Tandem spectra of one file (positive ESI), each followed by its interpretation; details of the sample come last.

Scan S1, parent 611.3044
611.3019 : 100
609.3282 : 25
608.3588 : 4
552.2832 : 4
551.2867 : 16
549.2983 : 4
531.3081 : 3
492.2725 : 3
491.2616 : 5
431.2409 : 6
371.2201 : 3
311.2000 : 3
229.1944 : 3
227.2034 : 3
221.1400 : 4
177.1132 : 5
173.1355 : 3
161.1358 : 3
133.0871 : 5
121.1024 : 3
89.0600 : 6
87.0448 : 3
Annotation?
Neutral losses: C6H12O6 to 431.2409. Tentative composition C29H48NaO12+. A better scan would help confirm this. Elutes at 358 s.

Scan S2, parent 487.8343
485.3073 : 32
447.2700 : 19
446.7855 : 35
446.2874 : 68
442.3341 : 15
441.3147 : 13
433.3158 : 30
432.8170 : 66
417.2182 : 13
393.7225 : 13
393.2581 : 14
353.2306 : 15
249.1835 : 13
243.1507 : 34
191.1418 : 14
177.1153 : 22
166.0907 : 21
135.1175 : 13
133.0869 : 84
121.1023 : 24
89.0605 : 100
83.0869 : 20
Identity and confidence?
Small ions: 135.1175 C10H15+, 89.0605 C4H9O2+. Elutes at 360 s.

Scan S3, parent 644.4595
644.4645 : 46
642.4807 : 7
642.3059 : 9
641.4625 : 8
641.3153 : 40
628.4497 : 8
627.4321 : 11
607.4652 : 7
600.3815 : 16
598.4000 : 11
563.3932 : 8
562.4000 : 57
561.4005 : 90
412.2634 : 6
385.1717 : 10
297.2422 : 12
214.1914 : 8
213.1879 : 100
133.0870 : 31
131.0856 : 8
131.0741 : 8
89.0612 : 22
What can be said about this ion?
Neutral losses: NH3 to 627.4321. Ion formula C31H66NO12+; adduct and structure open. A better scan would help confirm this. Elutes at 356 s.

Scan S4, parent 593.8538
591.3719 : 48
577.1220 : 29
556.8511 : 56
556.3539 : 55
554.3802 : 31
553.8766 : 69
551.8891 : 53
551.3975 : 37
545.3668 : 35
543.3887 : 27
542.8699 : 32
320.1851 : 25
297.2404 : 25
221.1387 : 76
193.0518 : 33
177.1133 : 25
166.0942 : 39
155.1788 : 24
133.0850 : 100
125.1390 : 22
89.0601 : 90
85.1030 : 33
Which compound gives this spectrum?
Small ions: 155.1788 C11H23+, 89.0601 C4H9O2+. Elutes at 362 s.

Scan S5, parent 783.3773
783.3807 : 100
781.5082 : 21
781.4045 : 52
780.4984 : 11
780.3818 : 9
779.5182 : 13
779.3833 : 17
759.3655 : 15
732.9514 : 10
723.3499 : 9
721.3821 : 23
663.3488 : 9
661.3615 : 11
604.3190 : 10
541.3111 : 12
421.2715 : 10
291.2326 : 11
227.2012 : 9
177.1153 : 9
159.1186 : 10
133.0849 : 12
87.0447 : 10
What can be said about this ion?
Small ions: 87.0447 C4H7O2+. Elutes at 363 s.

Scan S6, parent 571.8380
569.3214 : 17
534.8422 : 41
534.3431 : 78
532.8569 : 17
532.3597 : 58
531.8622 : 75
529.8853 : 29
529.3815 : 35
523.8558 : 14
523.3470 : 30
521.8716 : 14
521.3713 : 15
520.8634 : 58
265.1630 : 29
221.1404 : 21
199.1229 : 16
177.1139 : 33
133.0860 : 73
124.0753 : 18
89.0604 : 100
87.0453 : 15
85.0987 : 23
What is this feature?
Small ions: 89.0604 C4H9O2+. Elutes at 361 s.

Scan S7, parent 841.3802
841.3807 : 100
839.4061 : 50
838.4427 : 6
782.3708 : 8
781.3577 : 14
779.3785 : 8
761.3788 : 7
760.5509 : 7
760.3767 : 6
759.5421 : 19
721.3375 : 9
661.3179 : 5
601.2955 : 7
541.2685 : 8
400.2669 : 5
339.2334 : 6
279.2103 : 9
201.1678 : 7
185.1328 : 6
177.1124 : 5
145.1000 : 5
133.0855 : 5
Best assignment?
Neutral losses: C2H4O2 to 781.3577. Tentative composition C41H54N8NaO10+. A better scan would help confirm this. Elutes at 361 s.

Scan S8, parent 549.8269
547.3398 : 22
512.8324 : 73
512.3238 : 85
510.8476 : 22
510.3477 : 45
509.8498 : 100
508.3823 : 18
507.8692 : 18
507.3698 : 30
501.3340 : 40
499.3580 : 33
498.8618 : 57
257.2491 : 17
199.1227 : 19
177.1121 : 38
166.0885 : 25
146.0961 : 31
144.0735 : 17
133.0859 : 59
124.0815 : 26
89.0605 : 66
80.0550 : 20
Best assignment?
Small ions: 146.0961 C10H12N+, 89.0605 C4H9O2+. Elutes at 361 s.

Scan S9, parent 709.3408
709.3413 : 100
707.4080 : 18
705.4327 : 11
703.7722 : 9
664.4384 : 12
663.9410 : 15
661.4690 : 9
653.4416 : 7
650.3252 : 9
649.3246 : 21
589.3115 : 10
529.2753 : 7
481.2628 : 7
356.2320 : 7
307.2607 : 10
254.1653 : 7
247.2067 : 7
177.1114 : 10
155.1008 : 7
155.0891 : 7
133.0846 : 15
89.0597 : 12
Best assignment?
Neutral losses: C6H12O6 to 529.2753. Tentative composition C34H54NaO14+. A better scan would help confirm this. Elutes at 363 s.

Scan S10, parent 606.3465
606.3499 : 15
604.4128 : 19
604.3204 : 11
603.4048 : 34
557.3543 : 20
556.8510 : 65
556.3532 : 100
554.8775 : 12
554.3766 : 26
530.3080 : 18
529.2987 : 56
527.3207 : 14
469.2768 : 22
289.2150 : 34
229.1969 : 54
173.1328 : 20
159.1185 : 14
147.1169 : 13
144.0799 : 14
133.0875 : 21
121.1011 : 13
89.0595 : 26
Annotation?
Tentative composition C29H52NO12+. A better scan would help confirm this. Elutes at 360 s.

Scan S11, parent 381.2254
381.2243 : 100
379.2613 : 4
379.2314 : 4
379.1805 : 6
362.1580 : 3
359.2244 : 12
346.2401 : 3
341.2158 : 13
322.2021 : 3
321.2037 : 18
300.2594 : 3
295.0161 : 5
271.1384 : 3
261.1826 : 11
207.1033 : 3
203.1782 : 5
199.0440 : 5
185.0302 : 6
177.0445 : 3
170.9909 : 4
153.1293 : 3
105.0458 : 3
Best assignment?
Neutral losses: C2H4O2 to 321.2037. Tentative composition C19H34NaO6+. A better scan would help confirm this. Elutes at 364 s.

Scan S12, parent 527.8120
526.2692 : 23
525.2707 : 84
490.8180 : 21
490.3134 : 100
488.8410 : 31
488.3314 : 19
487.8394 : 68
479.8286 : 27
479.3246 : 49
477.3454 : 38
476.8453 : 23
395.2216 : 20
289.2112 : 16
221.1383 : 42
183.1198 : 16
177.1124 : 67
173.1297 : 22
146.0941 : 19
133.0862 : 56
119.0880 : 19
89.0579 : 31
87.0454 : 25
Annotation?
Not annotated. Elutes at 361 s.

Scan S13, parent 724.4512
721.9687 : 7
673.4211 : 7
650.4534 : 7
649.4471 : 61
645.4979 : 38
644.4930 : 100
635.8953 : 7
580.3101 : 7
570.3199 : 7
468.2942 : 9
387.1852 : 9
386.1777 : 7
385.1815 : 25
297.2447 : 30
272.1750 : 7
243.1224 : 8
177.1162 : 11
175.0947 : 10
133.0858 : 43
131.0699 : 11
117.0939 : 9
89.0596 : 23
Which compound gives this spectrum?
Neutral losses: SO3 to 644.4930. Small ions: 89.0596 C4H9O2+. Elutes at 357 s.

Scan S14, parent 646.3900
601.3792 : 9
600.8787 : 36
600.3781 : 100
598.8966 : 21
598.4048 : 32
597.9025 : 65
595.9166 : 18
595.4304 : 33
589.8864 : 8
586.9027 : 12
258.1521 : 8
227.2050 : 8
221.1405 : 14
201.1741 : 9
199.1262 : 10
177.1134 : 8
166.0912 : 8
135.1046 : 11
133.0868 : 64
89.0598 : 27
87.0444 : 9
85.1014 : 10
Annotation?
Small ions: 89.0598 C4H9O2+, 87.0444 C4H7O2+, 85.1014 C6H13+. Elutes at 362 s.

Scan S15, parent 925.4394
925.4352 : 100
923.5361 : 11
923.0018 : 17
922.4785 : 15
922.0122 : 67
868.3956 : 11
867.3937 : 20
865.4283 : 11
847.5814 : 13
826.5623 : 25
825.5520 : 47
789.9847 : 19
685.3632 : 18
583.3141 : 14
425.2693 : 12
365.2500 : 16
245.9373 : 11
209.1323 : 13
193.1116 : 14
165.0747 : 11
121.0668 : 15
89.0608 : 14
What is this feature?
Tentative composition C44H70NaO19+. Some main peaks are unassigned, so the spectrum may be mixed. Elutes at 363 s.

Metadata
Organism or sample type: Homo sapiens
Instrument: maXis
Preparation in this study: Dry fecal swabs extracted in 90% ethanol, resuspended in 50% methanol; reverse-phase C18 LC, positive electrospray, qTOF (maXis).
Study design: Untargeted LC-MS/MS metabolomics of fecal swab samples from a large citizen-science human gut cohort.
Clinical group: unhealthy (not otherwise specified)
Extract: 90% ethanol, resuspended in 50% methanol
Material: feces
Title: AmericanGut3K dataset
Keywords: Fecal
MassIVE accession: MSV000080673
